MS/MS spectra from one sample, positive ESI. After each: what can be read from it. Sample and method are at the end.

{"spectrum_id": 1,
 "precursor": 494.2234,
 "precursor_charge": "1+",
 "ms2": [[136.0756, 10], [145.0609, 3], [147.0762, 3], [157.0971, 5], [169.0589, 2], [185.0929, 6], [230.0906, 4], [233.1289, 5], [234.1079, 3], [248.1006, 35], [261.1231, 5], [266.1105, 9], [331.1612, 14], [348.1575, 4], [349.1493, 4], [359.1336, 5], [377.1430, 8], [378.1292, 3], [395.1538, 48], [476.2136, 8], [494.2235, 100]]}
Ion C20H33N5NaO8+, likely [M+Na]+ of C20H33N5O8; structure open. This scan alone may not settle the call. tR 1.4 min.
Peak formulas, by exact mass: 136.0756 = C8H10NO+ | 145.0609 = C5H9N2O3+ | 147.0762 = C5H11N2O3+ | 157.0971 = C7H13N2O2+ | 169.0589 = C5H10N2NaO3+ | 230.0906 = C10H13N3NaO2+ | 233.1289 = C13H17N2O2+ | 234.1079 = C8H16N3O5+ | 248.1006 = C10H15N3NaO3+ | 261.1231 = C14H17N2O3+ | 331.1612 = C13H23N4O6+ | 349.1493 = C14H22N4NaO5+ | 359.1336 = C15H20N4NaO5+ | 377.1430 = C15H22N4NaO6+ | 378.1292 = C17H20N3O7+ | 395.1538 = C15H24N4NaO7+ (C5H9NO lost) | 476.2136 = C20H31N5NaO7+ (H2O lost) | 494.2235 = precursor

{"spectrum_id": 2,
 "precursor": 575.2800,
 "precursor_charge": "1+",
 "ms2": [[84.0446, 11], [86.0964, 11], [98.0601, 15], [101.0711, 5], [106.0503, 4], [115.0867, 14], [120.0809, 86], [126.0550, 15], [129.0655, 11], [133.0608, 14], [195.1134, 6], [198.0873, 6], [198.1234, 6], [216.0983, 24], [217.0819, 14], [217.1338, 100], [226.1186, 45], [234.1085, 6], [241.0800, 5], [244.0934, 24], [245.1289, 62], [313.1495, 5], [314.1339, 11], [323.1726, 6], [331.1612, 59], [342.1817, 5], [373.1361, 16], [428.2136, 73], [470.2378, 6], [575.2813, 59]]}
[M+H]+ of C27H38N6O8; probably NC(=O)CCC(NC(=O)C1CCCN1C(=O)C1CCCN1C(=O)C(N)Cc1ccccc1)C(=O)NC(CO)C(=O)O or a near isomer. tR 1.4 min.
Peak formulas, by exact mass: 84.0446 = C4H6NO+ | 86.0964 = C5H12N+ | 98.0601 = C5H8NO+ | 101.0711 = C4H9N2O+ | 106.0503 = C3H8NO3+ | 115.0867 = C5H11N2O+ | 120.0809 = C8H10N+ | 126.0550 = C6H8NO2+ | 129.0655 = C5H9N2O2+ | 133.0608 = C4H9N2O3+ | 195.1134 = C10H15N2O2+ | 198.0873 = C8H12N3O3+ | 198.1234 = C9H16N3O2+ | 216.0983 = C8H14N3O4+ | 217.0819 = C8H13N2O5+ | 217.1338 = C13H17N2O+ | 226.1186 = C10H16N3O3+ | 234.1085 = C8H16N3O5+ | 244.0934 = C9H14N3O5+ | 245.1289 = C14H17N2O2+ | 314.1339 = C13H20N3O6+ | 323.1726 = C15H23N4O4+ | 331.1612 = C13H23N4O6+ | 342.1817 = C19H24N3O3+ | 373.1361 = C14H21N4O8+ | 428.2136 = C18H30N5O7+ | 575.2813 = precursor
Structure candidates for C27H38N6O8 [M+H]+, most likely first: 79% NC(=O)CCC(NC(=O)C1CCCN1C(=O)C1CCCN1C(=O)C(N)Cc1ccccc1)C(=O)NC(CO)C(=O)O | 21% something else

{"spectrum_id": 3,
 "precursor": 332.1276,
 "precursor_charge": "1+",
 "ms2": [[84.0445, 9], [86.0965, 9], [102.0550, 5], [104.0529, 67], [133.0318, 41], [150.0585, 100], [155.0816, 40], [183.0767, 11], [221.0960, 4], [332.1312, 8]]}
Tentatively Glu-Ala-Met, CSCCC(NC(=O)C(C)NC(=O)C(N)CCC(=O)O)C(=O)O or a related isomer (C13H23N3O6S, [M+H-H2O]+). tR 1.4 min.
Peak formulas, by exact mass: 84.0445 = C4H6NO+ | 86.0965 = C5H12N+ | 102.0550 = C4H8NO2+ | 104.0529 = C4H10NS+ | 133.0318 = C5H9O2S+ | 150.0585 = C5H12NO2S+ | 155.0816 = C7H11N2O2+ | 183.0767 = C8H11N2O3+ | 221.0960 = C8H17N2O3S+ | 332.1312 = precursor
Structure candidates, most likely first: 29% Glu-Ala-Met, CSCCC(NC(=O)C(C)NC(=O)C(N)CCC(=O)O)C(=O)O as [M+H-H2O]+ | 10% CSCCC(NC(=O)C(C)NC(=O)C1CCC(=O)N1)C(=O)O as [M+H]+ (in silico) | 61% something else

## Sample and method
Organisms in the study include: Pseudomonas, Bacillus
Mass spectrometer: Q Exactive
Time: 96 hours
Strain: 1606
Medium: LB
Study: Pseud Bac timecourse
Accession: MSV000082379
